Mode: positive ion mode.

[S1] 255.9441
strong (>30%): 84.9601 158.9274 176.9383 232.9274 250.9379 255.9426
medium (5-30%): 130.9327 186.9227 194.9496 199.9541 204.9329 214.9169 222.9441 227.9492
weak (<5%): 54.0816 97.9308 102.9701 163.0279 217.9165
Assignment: Reads as inorganic or metal-containing ion. Confidence 0.80. Eluted at 438 s.

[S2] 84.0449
strong (>30%): 84.0449 [C4H6NO+ precursor]
medium (5-30%): 56.0502 [C3H6N+]
weak (<5%): 54.9746 67.0549
Assignment: Ion formula C4H6NO+; adduct and structure open. A better scan would help confirm this. Confidence 0.98. Eluted at 441 s.

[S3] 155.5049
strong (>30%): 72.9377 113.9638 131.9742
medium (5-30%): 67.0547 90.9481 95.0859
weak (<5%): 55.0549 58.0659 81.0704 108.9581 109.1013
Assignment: Reads as inorganic or metal-containing ion. Confidence 0.80. Eluted at 442 s.

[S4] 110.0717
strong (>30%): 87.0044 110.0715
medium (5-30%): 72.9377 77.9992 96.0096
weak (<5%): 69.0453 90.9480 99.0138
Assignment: Ion C5H8N3+, likely [M+H]+ of C5H7N3; structure open. Much of the strong signal is not assigned to this ion. Eluted at 442 s.

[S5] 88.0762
strong (>30%): 88.0761 [C4H10NO+ precursor]
medium (5-30%): 70.0657 [C4H8N+]
weak (<5%): 57.9501 71.0132
Assignment: Ion C4H10NO+, likely [M+H]+ of C4H9NO; structure open. Confidence 0.84. Eluted at 443 s.
Possible structures for C4H9NO [M+H]+ (probability): 0.28 2-(1-Aziridinyl)ethanol, OCCN1CC1; 0.05 (1-methylaziridin-2-yl)methanol, CN1CC1CO; 0.05 2-aminobut-3-en-2-ol, C=CC(C)(N)O; 0.62 none of these

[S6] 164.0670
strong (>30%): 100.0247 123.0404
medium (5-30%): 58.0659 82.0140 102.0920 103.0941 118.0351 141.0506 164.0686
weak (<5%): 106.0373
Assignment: Likely magnesium adduct ion: MgC6H10N3O+. Confidence 0.56. Eluted at 444 s.

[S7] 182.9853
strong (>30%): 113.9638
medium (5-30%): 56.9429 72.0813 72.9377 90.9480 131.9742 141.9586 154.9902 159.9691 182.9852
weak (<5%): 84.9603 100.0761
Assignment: Reads as inorganic or metal-containing ion. Confidence 0.80. Eluted at 447 s.

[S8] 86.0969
strong (>30%): 86.0969 [C5H12N+ precursor]
medium (5-30%): 58.0659 [C3H8N+] 69.0342 69.0706 [C5H9+]
Assignment: Ion C5H12N+, likely [M+H]+ of C5H11N; structure open. Confidence 0.90. Eluted at 450 s.
Possible structures for C5H11N [M+H]+ (probability): 0.41 Piperidine, C1CCNCC1; 0.10 3-methylbutan-1-imine, CC(C)CC=N; 0.04 2-methylbutan-1-imine, CCC(C)C=N; 0.45 none of these

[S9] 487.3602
strong (>30%): 487.3599 [C25H52NaO7+ precursor]
medium (5-30%): 91.0546 [C7H7+] 133.1010 [C10H13+] 134.1043
weak (<5%): 63.9546 92.0583 229.8412 455.8030
Assignment: Ion C25H52NaO7+, likely [M+Na]+ of C25H52O7; structure open. Class: Organooxygen compounds. This ion alone may not settle the call. Confidence 0.86. Eluted at 450 s.

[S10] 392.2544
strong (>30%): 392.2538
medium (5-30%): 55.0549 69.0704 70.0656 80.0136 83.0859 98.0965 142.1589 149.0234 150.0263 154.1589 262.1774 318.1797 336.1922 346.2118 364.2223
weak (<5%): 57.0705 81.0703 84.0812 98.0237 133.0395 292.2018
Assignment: Ranked ion formulas (unconfirmed): C21H34N3O4+ 0.45. Mass differences fit C2H4 to 364.2223, C2H6O to 346.2118, C4H8 to 336.1922. Low-mass fragments fit 154.1589 C10H20N+, 142.1589 C9H20N+, 98.0965 C6H12N+, 98.0237 C4H4NO2+, 84.0812 C5H10N+, 83.0859 C6H11+, 81.0703 C6H9+, 80.0136 C4H2NO+, 70.0656 C4H8N+, 69.0704 C5H9+, 57.0705 C4H9+, 55.0549 C4H7+. Possible markers: 84.0812 (lysine or pipecolate immonium), 70.0656 (proline immonium). Eluted at 452 s.

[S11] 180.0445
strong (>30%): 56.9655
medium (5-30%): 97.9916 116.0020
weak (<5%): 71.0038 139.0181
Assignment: Likely calcium adduct ion: CaC6H10N3O+. Confidence 0.90. Eluted at 453 s.

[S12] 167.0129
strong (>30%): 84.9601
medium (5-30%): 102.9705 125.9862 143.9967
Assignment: Likely calcium adduct ion: CaC5H7N2O2+. Confidence 0.89. Eluted at 454 s.

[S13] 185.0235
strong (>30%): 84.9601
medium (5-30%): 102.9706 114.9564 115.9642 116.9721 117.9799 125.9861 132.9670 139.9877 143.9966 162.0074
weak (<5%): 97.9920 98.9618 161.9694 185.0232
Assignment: Reads as inorganic or metal-containing ion. Confidence 0.80. Eluted at 454 s.

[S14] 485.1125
strong (>30%): 91.0546 133.1012 [C10H13+] 485.1122 [C23H21F3N2NaO3S+ precursor]
medium (5-30%): 105.0701 [C8H9+]
weak (<5%): 147.0803
Assignment: Ion formula probably C23H21F3N2NaO3S+. This ion alone may not settle the call. Confidence 0.89. Eluted at 455 s.

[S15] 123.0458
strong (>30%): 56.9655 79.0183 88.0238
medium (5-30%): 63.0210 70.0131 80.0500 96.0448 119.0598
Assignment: Low-mass fragments fit 79.0183 C5H3O+. Eluted at 459 s.

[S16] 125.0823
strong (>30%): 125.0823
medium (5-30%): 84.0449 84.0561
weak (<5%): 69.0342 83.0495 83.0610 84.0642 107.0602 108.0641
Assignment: Low-mass fragments fit 84.0449 C4H6NO+, 83.0610 C4H7N2+. Possible markers: 84.0449 (glutamate or glutamine fragment). Eluted at 459 s.

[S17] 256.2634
strong (>30%): 256.2629 [C16H34NO+ precursor]
medium (5-30%): 57.0705 [C4H9+] 84.9601 88.0760 [C4H10NO+] 102.0916 [C5H12NO+] 232.9282
weak (<5%): 55.0550 [C4H7+] 69.0704 [C5H9+] 71.0861 [C5H11+] 74.0605 [C3H8NO+] 83.0861 [C6H11+] 100.0754 [C5H10NO+] 116.1071 [C6H14NO+] 130.1228 [C7H16NO+] 158.9279 176.9383 186.9224 194.9492 199.9550 213.1219 214.9173 250.9377
Assignment: [M+H]+ of C16H33NO; a weak lead is Palmitamide, CCCCCCCCCCCCCCCC(N)=O or something close to it. Confidence 0.66. Eluted at 461 s.
Possible structures for C16H33NO [M+H]+ (probability): 0.66 Palmitamide, CCCCCCCCCCCCCCCC(N)=O; 0.34 none of these

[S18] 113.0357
strong (>30%): 69.0341 70.0293 [C3H4NO+] 113.0347 [C4H5N2O2+ precursor]
medium (5-30%): 86.0605 96.0084 [C4H2NO2+]
weak (<5%): 54.0345 58.0658 59.0611 67.0549 68.0501 90.0010 95.0246 [C4H3N2O+] 95.0602
Assignment: [M+H]+ of C4H4N2O2; best candidate, uncertain: Uracil, O=c1cc[nH]c(=O)[nH]1. Confidence 0.52. Eluted at 462 s.
Possible structures for C4H4N2O2 [M+H]+ (probability): 0.52 Uracil, O=c1cc[nH]c(=O)[nH]1; 0.48 none of these

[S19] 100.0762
strong (>30%): 100.0760 [C5H10NO+ precursor]
medium (5-30%): 55.0186 [C3H3O+] 55.0549 [C4H7+] 72.0813 [C4H10N+] 83.0131 83.0496 [C5H7O+] 83.0859
weak (<5%): 57.0707 [C4H9+] 58.0656 [C3H8N+] 82.0294 82.0655 [C5H8N+] 83.0242
Assignment: Ion C5H10NO+, likely [M+H]+ of C5H9NO; structure open. Confidence 0.71. Eluted at 462 s.

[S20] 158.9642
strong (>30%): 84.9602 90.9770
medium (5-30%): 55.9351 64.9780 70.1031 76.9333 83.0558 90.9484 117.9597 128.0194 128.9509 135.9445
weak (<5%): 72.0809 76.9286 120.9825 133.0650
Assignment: Reads as inorganic or metal-containing ion. Confidence 0.80. Eluted at 463 s.

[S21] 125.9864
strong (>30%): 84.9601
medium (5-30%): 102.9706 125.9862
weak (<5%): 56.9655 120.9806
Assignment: Likely calcium adduct ion: CaC3H4NO2+. Confidence 0.65. Eluted at 466 s.

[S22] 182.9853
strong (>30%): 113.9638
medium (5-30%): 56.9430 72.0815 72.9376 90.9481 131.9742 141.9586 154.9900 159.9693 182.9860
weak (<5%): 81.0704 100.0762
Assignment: Reads as inorganic or metal-containing ion. Confidence 0.80. Eluted at 468 s.

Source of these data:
Acquired on: Q Exactive Plus
Preparation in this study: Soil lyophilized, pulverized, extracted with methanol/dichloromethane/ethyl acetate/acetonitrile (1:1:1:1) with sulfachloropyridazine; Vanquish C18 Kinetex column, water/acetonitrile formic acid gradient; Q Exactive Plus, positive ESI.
Setting: city: Oklahoma City
Extract: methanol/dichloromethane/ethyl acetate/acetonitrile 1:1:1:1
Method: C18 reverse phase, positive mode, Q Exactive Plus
State: OK
Material: backyard soil
Study: Universtiy of Oklahoma USA soils 2019
Accession: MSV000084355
